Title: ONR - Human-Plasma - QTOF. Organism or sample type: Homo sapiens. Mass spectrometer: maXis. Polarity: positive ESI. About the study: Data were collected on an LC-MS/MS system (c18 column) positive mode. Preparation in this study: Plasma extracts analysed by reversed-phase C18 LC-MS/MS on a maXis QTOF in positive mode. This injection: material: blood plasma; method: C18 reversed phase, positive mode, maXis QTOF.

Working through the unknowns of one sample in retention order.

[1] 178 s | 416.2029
4-15%:
156.076 [C6H10N3O2+] 281.188 290.189 309.204 324.192 [C16H26N3O4+] 353.189 354.201 [C17H28N3O5+] 370.193 [C17H28N3O6+]
15-50%:
110.072 [C5H8N3+] 308.198 [C16H26N3O3+] 399.195 416.204 [C18H30N3O8+ precursor]
>50%:
352.187 [C17H26N3O5+] 398.192 [C18H28N3O7+]
Annotation?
Best ion formula, uncertain: C18H30N3O8+. This ion alone may not settle the call.

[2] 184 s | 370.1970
<4%:
93.045 111.054 112.087 156.075 297.175 368.211
4-15%:
95.059 [C5H7N2+] 306.184 309.179 [C16H25N2O4+] 325.195 326.204 [C16H28N3O4+]
15-50%:
110.071 [C5H8N3+]
>50%:
324.192 [C16H26N3O4+] 370.196 [C17H28N3O6+ precursor]
Best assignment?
Ion C17H28N3O6+, likely [M+H]+ of C17H27N3O6; structure open. Likely class: Carboxylic acids and derivatives.
Possible structures for C17H27N3O6 [M+H]+ (probability): O=C(O)CCCCCCCCC(O)C(=O)NC(Cc1cnc[nH]1)C(=O)O (in silico) 0.09; O=C(O)CCCCCCCC(O)CC(=O)NC(Cc1cnc[nH]1)C(=O)O (in silico) 0.05; not listed 0.86

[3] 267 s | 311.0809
4-15%:
92.049 [C6H6N+ (piece *c1ccc(N)cc1)] 127.050 [C5H7N2O2+] 154.061 [C6H8N3O2+ (piece *Nc1cc(OC)nc(OC)n1)] 155.069 [C8H11O3+] 157.013 157.079 173.056 [C6H9N2O4+] 218.022 [C6H8N3O4S+ (piece *S(=O)(=O)Nc1cc(OC)nc(OC)n1)] 230.081
15-50%:
108.044 [C6H6NO+] 156.011 [C6H6NO2S+ (piece *S(=O)(=O)c1ccc(N)cc1)] 245.103 [C12H13N4O2+] 311.081 [C12H15N4O4S+ precursor]
>50%:
156.076 [C6H10N3O2+ (piece *Nc1cc(OC)nc(OC)n1)]
Annotation?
Likely Sulfadimethoxine, COc1cc(NS(=O)(=O)c2ccc(N)cc2)nc(OC)n1 (C12H14N4O4S, [M+H]+). Likely class: Benzene and substituted derivatives.
Possible structures for C12H14N4O4S [M+H]+ (probability): Sulfadimethoxine, COc1cc(NS(=O)(=O)c2ccc(N)cc2)nc(OC)n1 0.79; sulphamoprine, COc1cc(OC)nc(NS(=O)(=O)c2ccc(N)cc2)n1 0.09; Sulfadoxine, COc1ncnc(NS(=O)(=O)c2ccc(N)cc2)c1OC 0.05; not listed 0.07

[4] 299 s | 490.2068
<4%:
153.115 163.080
4-15%:
86.097 [C5H12N+] 164.107 [C10H14NO+] 170.066 197.063 230.088 231.102 [C14H15O3+] 315.175
15-50%:
112.075 [C6H10NO+] 169.064 [C12H9O+] 201.091 [C13H13O2+] 314.173 [C19H24NO3+]
>50%:
229.086 [C14H13O3+]
Which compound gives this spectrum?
Ion C25H32NO9+, likely [M+H]+ of C25H31NO9; structure open. Likely class: Organooxygen compounds.
Possible structures for C25H31NO9 [M+H]+ (probability): COc1cc(C=CC=CC=CC(=O)N2CCCCC2)ccc1OC1OC(C(=O)O)C(O)C(O)C1O (in silico) 0.15; not listed 0.85

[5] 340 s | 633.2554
4-15%:
205.097 [C11H13N2O2+] 255.113 [C15H15N2O2+] 271.142 [C16H19N2O2+] 283.110 [C21H15O+] 286.130 [C16H18N2O3+•] 301.118 [C16H17N2O4+] 317.112 [C16H17N2O5+] 327.133 [C18H19N2O4+] 428.153 429.165
15-50%:
300.143 427.150
>50%:
299.139 [C17H19N2O3+] 633.254 [C33H37N4O9+ precursor]
What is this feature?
Best ion formula, uncertain: C33H37N4O9+.

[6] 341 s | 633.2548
4-15%:
205.095 255.115 [C20H15+] 286.126 [C13H20NO6+] 301.116 [C16H17N2O4+] 327.131 370.146 [C17H24NO8+] 472.281 552.220 [C30H34NO9+] 596.204
15-50%:
300.143 427.154 [C27H23O5+] 429.166 633.254 [C33H37N4O9+ precursor]
>50%:
299.138 [C17H19N2O3+]
What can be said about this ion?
Best ion formula, uncertain: C33H37N4O9+.

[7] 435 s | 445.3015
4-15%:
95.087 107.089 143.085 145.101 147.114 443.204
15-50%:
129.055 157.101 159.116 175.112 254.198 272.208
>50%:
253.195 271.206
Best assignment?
Fragments with one fitting formula: 159.116 C12H15+, 157.101 C12H13+, 145.101 C11H13+, 143.085 C11H11+.

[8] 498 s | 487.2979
<4%:
321.114 377.182 432.237 487.301
4-15%:
264.050 320.113 431.235 [C25H36O4P+]
15-50%:
263.046 [C13H12O4P+] 376.175
>50%:
319.109 [C17H20O4P+] 375.171 [C21H28O4P+]
Best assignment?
Tentatively CC(C)(C)c1cc2c(c(C(C)(C)C)c1)OP(=O)(O)Oc1c(cc(C(C)(C)C)cc1C(C)(C)C)C2 (C29H43O4P, [M+H]+). Likely class: Organic phosphoric acids and derivatives.
Possible structures for C29H43O4P [M+H]+ (probability): CC(C)(C)c1cc2c(c(C(C)(C)C)c1)OP(=O)(O)Oc1c(cc(C(C)(C)C)cc1C(C)(C)C)C2 0.58; not listed 0.42

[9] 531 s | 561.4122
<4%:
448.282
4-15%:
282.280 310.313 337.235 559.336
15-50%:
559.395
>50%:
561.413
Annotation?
Best ion formula, uncertain: C34H57O6+. A better scan would help confirm this.

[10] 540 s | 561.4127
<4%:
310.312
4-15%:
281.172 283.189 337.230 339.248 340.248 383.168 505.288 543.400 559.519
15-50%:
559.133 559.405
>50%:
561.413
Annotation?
Best ion formula, uncertain: C34H57O6+. A better scan would help confirm this.

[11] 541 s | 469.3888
15-50%:
82.943 105.070 [C8H9+] 307.265 467.308
>50%:
107.086 [C8H11+] 133.100 [C10H13+] 135.116 [C10H15+] 415.353 [C28H47O2+] 416.365 [C28H48O2+•] 433.363 [C28H49O3+]
What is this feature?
Best ion formula, uncertain: C28H53O5+. A better scan would help confirm this.
Possible structures for C28H52O5 [M+H]+ (probability): CC(CCCC(C)(O)CCCC(C)C(=O)O)CCCC1(C)CCC2CC(O)C(C)C(C)C2O1 0.10; not listed 0.90

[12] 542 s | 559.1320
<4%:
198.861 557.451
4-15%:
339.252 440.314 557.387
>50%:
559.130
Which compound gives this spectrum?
Likely siloxane background ion. A better scan would help confirm this.

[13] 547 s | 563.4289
4-15%:
95.084 [C7H11+] 135.114 247.163 281.302 283.284 299.304 310.311 327.335 561.357
15-50%:
282.280 340.255 561.406 563.428 [C32H60NaO6+ precursor]
>50%:
339.252 [C20H35O4+]
Best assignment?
Ion C32H60NaO6+, likely [M+Na]+ of C32H60O6; structure open. A better scan would help confirm this.

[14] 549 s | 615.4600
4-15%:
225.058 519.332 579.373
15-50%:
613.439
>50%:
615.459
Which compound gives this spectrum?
Best ion formula, uncertain: C36H64NaO6+. A better scan would help confirm this.

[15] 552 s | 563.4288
<4%:
200.858 247.166 341.255 545.413 560.141
4-15%:
282.278 284.194 310.308 561.411
15-50%:
283.187 [C14H28NaO4+] 340.254 563.428 [C32H60NaO6+ precursor]
>50%:
339.250
Identity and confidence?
Best ion formula, uncertain: C32H60NaO6+.
